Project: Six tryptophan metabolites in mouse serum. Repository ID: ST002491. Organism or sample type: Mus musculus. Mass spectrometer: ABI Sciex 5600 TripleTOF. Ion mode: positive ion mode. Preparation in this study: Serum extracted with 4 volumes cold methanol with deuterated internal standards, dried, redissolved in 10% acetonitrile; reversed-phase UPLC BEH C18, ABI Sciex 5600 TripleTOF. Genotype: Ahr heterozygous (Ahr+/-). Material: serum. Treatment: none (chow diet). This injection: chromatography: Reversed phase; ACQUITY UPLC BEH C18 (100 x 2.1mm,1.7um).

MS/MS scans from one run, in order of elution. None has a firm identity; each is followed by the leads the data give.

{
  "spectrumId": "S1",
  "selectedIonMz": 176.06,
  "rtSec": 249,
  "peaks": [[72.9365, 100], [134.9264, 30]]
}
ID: Likely inorganic or metal-containing ion. A better scan would help confirm this.

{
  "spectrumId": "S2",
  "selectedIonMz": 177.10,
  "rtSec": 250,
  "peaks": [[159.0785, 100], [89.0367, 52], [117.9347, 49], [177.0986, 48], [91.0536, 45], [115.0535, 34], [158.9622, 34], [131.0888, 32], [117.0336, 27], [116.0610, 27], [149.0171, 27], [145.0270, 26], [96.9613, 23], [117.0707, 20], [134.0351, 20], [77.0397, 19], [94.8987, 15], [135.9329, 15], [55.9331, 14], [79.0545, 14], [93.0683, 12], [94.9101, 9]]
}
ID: Fragments with one fitting formula: 79.0545 C6H7+.

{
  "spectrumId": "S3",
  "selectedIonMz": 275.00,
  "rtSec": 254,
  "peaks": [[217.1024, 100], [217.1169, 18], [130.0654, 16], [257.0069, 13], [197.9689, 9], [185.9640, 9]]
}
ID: Likely inorganic or metal-containing ion. A better scan would help confirm this.

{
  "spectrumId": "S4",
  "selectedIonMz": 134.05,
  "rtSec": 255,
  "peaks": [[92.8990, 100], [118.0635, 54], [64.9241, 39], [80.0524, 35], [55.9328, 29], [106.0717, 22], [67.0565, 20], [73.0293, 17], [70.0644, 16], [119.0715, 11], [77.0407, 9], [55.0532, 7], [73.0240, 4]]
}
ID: Likely inorganic or metal-containing ion. A better scan would help confirm this.

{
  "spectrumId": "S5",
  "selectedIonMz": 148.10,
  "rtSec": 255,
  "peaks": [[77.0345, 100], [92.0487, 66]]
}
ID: Likely inorganic or metal-containing ion. A better scan would help confirm this.

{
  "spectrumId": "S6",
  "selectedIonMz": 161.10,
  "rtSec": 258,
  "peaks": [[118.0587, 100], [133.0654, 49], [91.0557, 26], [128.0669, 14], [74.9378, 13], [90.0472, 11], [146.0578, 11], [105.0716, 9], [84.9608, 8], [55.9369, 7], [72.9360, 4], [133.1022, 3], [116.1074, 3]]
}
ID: Likely inorganic or metal-containing ion. A better scan would help confirm this.

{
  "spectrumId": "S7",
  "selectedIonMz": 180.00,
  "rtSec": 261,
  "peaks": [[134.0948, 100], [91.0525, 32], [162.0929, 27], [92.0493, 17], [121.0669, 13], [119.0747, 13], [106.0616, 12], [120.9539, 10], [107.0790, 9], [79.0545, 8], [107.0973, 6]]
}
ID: Likely inorganic or metal-containing ion. A better scan would help confirm this.

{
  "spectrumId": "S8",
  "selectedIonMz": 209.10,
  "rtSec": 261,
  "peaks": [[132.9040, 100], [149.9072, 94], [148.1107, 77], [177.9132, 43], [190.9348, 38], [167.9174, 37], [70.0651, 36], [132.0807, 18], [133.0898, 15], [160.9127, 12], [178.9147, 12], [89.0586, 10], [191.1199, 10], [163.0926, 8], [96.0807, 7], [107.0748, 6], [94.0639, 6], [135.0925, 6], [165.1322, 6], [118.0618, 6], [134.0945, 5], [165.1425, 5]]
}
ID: Likely inorganic or metal-containing ion. A better scan would help confirm this.

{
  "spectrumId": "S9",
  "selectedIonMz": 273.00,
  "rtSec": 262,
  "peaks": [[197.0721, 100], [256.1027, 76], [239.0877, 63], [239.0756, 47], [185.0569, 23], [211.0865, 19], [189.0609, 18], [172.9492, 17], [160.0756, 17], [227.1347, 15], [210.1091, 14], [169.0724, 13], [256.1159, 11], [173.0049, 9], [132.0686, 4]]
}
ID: Likely inorganic or metal-containing ion. A better scan would help confirm this.

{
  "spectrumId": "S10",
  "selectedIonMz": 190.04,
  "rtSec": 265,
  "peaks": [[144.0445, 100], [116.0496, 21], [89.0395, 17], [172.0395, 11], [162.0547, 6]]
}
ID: Likely inorganic or metal-containing ion. A better scan would help confirm this.

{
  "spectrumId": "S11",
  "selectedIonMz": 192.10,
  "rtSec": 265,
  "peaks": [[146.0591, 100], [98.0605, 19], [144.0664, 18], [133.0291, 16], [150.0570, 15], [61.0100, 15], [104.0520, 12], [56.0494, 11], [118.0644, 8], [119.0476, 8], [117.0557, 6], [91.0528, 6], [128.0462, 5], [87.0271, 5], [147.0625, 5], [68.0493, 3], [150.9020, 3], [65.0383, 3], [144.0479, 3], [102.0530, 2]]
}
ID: Likely inorganic or metal-containing ion. A better scan would help confirm this.

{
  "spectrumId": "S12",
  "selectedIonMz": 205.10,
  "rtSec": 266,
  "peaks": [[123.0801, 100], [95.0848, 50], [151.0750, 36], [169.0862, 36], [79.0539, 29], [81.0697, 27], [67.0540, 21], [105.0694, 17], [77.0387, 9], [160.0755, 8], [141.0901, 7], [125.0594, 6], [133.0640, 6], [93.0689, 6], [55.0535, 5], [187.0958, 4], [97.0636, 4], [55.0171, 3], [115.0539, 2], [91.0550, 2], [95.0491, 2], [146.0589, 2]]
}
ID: Likely inorganic or metal-containing ion. A better scan would help confirm this.

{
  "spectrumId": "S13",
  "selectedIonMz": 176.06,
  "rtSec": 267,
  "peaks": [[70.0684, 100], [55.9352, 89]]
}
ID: Likely inorganic or metal-containing ion. A better scan would help confirm this.

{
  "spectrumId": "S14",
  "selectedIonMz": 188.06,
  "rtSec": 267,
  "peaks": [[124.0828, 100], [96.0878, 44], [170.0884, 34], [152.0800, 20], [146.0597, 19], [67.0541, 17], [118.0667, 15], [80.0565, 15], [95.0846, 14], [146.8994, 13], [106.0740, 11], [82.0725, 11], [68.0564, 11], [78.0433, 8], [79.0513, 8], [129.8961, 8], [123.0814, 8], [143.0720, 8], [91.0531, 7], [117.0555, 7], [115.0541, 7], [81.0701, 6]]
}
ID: Likely inorganic or metal-containing ion. A better scan would help confirm this.

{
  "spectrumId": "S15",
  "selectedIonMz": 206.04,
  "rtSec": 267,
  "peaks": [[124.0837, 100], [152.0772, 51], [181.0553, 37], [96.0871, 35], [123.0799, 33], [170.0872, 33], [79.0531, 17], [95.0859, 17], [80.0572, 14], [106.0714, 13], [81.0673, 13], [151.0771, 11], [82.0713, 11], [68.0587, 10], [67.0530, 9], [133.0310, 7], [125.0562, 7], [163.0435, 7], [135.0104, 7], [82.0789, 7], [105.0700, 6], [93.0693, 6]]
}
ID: Likely inorganic or metal-containing ion. A better scan would help confirm this.
